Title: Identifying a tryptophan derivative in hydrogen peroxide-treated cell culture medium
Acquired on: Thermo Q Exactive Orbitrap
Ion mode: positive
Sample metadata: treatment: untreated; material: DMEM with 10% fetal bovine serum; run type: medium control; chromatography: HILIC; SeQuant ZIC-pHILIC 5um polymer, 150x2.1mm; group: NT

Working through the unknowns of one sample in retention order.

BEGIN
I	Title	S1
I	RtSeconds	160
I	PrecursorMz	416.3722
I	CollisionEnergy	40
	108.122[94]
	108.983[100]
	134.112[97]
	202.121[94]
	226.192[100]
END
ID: Ion formula probably C24H50NO4+. Much of the strong signal is not assigned to this ion.

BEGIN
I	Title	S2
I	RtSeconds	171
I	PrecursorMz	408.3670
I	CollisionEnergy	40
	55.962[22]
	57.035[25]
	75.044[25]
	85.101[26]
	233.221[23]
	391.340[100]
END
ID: Formula: undetermined. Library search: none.

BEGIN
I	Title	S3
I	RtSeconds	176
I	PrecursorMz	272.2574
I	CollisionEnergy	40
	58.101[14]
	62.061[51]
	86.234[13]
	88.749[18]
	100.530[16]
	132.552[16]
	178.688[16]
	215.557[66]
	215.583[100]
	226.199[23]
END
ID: Ion formula probably C16H34NO2+. A better scan would help confirm this. Much of the strong signal is not assigned to this ion.

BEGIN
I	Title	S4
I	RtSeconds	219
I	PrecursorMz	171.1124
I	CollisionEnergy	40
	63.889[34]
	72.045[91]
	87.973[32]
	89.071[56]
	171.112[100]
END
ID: Likely formula C8H14N2O2 ([M+H]+, ion C8H15N2O2+). Estimated probability 0.75.
Peak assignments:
72.045 C3H6NO+ (C5H9NO lost)
89.071 C3H9N2O+ (C5H6O lost)
171.112 C8H15N2O2+ (precursor)

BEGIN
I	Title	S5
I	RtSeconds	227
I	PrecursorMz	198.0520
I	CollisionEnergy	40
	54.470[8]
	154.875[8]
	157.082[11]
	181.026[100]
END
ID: Ion formula probably C5H13NO5P+. Estimated probability 0.55.
Candidates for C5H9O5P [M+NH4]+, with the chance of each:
O=P12OCC(CO)(CO1)CO2 0.12
not listed 0.88
Peak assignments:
181.026 C5H10O5P+ (NH3 lost)

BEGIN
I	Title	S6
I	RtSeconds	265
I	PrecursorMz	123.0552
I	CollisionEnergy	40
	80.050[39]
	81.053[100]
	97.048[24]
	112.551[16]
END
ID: Ion formula probably C6H7N2O+. Much of the strong signal is not assigned to this ion.

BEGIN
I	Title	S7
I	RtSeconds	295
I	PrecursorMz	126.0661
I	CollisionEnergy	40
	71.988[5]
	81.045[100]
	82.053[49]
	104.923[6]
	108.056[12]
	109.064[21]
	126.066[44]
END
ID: Tentatively (NE)-N-[2-(1H-imidazol-5-yl)ethylidene]hydroxylamine, ON=CCc1cnc[nH]1 (C5H7N3O, [M+H]+). Estimated probability 0.56.
Candidates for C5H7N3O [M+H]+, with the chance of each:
(NE)-N-[2-(1H-imidazol-5-yl)ethylidene]hydroxylamine, ON=CCc1cnc[nH]1 0.56
not listed 0.44
Peak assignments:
81.045 C4H5N2+ (CH3NO lost)
108.056 C5H6N3+ (H2O lost)
109.064 C5H7N3+•
126.066 C5H8N3O+ (precursor)

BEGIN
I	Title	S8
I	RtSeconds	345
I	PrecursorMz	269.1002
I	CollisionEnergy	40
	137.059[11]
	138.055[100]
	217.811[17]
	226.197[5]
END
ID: Mass differences fit C5H8O4 to 137.059. Tentative formulas, best first: C12H14N4NaO2+ (score 0.10, explains 50%). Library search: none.

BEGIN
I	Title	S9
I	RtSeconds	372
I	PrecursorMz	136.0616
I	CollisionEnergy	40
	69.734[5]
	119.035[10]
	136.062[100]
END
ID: The ion is C5H6N5+. A better scan would help confirm this. Estimated probability 0.98.
Peak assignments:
119.035 C5H3N4+ (NH3 lost)
136.062 C5H6N5+ (precursor)

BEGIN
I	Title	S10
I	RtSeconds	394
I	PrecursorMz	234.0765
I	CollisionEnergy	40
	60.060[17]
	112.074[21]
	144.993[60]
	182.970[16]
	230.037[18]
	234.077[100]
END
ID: Ion formula probably C7H17NNaO4S+. Estimated probability 0.52.
Candidates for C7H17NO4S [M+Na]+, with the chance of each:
C[N+](C)(CCO)CCCS(=O)(=O)[O-] 0.22
not listed 0.78
Peak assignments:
112.074 C4H11NNaO+
144.993 C3H6NaO3S+ (C4H11NO lost)
234.077 C7H17NNaO4S+ (precursor)

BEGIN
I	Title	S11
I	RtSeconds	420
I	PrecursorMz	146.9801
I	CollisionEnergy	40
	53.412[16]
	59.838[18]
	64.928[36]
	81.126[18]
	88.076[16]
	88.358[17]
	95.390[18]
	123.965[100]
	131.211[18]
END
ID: Likely inorganic or metal-containing ion. A better scan would help confirm this. Estimated probability 0.78.

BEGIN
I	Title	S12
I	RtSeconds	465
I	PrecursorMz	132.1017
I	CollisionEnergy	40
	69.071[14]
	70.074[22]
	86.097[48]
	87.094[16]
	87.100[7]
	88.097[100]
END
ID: Likely formula C6H13NO2 ([M+H]+, ion C6H14NO2+). Much of the strong signal is not assigned to this ion.

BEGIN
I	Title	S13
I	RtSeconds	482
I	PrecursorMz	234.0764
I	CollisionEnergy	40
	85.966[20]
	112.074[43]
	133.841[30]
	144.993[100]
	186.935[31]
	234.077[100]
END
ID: Ion formula probably C7H17NNaO4S+. Likely class: Organic sulfonic acids and derivatives. Estimated probability 0.72.
Candidates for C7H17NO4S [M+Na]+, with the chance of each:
C[N+](C)(CCO)CCCS(=O)(=O)[O-] 0.17
not listed 0.83
Peak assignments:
112.074 C4H11NNaO+
144.993 C3H6NaO3S+ (C4H11NO lost)
234.077 C7H17NNaO4S+ (precursor)

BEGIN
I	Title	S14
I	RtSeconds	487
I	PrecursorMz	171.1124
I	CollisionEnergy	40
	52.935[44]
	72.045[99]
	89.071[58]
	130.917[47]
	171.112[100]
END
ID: Likely formula C8H14N2O2 ([M+H]+, ion C8H15N2O2+). Estimated probability 0.74.
Peak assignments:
72.045 C3H6NO+ (C5H9NO lost)
89.071 C3H9N2O+ (C5H6O lost)
171.112 C8H15N2O2+ (precursor)

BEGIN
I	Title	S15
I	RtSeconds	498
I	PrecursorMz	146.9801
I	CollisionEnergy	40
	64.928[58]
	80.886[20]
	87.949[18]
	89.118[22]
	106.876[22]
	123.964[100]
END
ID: Likely inorganic or metal-containing ion. Estimated probability 0.65.

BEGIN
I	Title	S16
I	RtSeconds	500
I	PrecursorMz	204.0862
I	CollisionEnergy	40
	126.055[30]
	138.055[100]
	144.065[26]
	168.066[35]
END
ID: The ion is C8H14NO5+. Likely class: Organooxygen compounds. Estimated probability 1.00.
Candidates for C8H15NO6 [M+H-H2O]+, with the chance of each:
N-acetylglucosamine, CC(=O)NC1C(O)OC(CO)C(O)C1O 0.30
N-Acetyl-D-Mannosamine, CC(=O)NC(C=O)C(O)C(O)C(O)CO 0.14
CC(=O)NC1C(O)C(O)OC(CO)C1O 0.06
not listed 0.50
Peak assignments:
126.055 C6H8NO2+ (C2H6O3 lost)
138.055 C7H8NO2+ (CH6O3 lost)
144.065 C6H10NO3+ (C2H4O2 lost)
168.066 C8H10NO3+ (2 H2O lost)

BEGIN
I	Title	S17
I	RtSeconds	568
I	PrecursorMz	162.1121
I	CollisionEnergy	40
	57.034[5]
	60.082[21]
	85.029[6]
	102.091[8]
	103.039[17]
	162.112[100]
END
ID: The ion is C7H16NO3+. Likely class: Organonitrogen compounds. A better scan would help confirm this. Estimated probability 0.98.
Peak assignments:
57.034 C3H5O+
60.082 C3H10N+
85.029 C4H5O2+ (C3H11NO lost)
102.091 C5H12NO+ (C2H4O2 lost)
103.039 C4H7O3+ (C3H9N lost)
162.112 C7H16NO3+ (precursor)

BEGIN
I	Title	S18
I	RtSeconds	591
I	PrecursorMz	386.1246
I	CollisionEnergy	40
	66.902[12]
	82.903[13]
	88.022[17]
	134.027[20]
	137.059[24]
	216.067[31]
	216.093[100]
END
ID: Formula: undetermined. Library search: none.

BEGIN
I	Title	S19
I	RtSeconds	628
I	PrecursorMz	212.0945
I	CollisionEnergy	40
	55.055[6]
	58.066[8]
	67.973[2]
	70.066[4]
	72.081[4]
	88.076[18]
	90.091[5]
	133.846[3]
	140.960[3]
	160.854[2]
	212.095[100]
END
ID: Ion formula probably C7H18NO4S+. This spectrum alone may not be enough to confirm it. Estimated probability 0.82.
Candidates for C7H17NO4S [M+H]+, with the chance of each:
C[N+](C)(CCO)CCCS(=O)(=O)[O-] 0.33
not listed 0.67
Peak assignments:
55.055 C4H7+
58.066 C3H8N+
70.066 C4H8N+
72.081 C4H10N+
88.076 C4H10NO+
90.091 C4H12NO+
212.095 C7H18NO4S+ (precursor)

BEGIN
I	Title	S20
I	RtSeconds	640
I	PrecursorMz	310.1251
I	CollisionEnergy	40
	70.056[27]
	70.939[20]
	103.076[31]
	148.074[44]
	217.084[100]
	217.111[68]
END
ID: Mass differences fit C6H10O5 to 148.074. Tentative formulas, best first: C13H21NNaO6+ (score 0.18, explains 76%). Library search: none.

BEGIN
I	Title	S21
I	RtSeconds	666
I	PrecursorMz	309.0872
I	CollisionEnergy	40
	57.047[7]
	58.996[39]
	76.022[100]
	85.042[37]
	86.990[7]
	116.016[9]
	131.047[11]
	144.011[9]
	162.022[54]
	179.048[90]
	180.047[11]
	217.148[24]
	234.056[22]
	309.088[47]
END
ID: Mass differences fit C2H5NO2 to 234.056, C5H7NO3 to 180.047. Formula: undetermined. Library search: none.

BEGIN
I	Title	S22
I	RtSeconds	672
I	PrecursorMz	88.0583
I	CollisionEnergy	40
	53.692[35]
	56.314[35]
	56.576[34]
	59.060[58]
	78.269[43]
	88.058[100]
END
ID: Ion formula probably C3H7N2O+. What was isolated is the M+1 isotope of that ion.

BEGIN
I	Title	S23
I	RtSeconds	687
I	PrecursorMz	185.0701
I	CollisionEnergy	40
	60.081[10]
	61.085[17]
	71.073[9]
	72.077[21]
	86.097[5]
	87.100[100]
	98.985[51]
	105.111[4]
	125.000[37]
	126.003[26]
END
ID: Formula: undetermined. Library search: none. The spectrum may be mixed.

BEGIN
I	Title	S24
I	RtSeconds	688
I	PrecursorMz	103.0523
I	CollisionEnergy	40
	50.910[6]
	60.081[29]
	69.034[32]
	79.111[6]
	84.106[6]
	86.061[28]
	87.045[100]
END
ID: Formula: undetermined. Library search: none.

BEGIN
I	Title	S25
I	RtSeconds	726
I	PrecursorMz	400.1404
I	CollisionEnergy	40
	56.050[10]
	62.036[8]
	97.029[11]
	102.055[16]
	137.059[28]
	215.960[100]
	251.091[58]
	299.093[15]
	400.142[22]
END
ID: Formula: undetermined. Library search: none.

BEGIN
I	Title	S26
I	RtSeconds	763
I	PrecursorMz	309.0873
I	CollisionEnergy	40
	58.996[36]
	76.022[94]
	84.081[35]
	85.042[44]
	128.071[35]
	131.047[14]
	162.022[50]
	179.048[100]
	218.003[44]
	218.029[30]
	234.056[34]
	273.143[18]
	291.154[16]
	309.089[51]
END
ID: Mass differences fit C2H5NO2 to 234.056. Formula: undetermined. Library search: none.

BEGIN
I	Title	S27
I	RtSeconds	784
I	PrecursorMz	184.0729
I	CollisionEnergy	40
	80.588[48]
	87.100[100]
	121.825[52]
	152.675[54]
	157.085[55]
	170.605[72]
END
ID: The ion is C5H15NO4P+. A better scan would help confirm this. Much of the strong signal is not assigned to this ion.

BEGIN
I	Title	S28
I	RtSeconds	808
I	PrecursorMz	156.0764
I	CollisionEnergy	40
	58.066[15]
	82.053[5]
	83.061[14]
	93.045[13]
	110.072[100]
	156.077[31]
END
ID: [M+H]+ of C6H9N3O2, probably histidine, NC(Cc1c[nH]cn1)C(=O)O. Likely class: Carboxylic acids and derivatives. Estimated probability 0.73.
Candidates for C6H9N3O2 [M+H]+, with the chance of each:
histidine, NC(Cc1c[nH]cn1)C(=O)O 0.73
[2-amino-2-(1H-imidazol-5-yl)ethyl] formate, NC(COC=O)c1cnc[nH]1 0.05
not listed 0.22
Peak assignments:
58.066 C3H8N+ (C3H2N2O2 lost)
83.061 C4H7N2+ (piece *Cc1c[nH]cn1)
93.045 C5H5N2+ (CH5NO2 lost)
110.072 C5H8N3+ histidine immonium
156.077 C6H10N3O2+ (precursor)

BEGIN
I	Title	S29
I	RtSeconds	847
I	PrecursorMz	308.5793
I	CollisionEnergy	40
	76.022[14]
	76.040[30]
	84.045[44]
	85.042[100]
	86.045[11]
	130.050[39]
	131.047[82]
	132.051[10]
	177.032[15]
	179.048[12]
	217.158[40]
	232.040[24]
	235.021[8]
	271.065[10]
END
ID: Formula: undetermined. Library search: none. The spectrum may be mixed.
